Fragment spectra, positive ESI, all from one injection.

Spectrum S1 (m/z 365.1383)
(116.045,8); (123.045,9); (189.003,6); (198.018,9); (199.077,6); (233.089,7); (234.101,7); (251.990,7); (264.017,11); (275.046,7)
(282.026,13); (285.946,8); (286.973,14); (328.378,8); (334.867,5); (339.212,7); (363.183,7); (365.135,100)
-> Tentative composition C20H22NaO5+. This ion alone may not settle the call. RT 95 s.

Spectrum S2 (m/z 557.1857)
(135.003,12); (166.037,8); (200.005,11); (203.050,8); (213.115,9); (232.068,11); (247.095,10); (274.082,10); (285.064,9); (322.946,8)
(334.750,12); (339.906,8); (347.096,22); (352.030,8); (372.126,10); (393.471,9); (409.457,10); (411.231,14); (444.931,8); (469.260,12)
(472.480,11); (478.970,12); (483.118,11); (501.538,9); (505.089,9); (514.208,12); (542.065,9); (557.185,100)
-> Tentative composition C23H34NaO14+. This scan alone may not settle the call. RT 102 s.

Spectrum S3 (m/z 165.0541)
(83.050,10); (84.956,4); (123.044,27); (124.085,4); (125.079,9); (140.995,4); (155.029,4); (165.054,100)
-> Mass differences fit C2H2O to 123.044. By mass alone: 83.050 C5H7O+. RT 116 s.

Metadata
Organism: Homo sapiens
Acquired on: impact
Time: day 18
Clinical group: healthy
Extract: ethanol-water (9:1)
Material: feces
Method: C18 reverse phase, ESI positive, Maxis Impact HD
Data set: Malawi Legume Study
Accession: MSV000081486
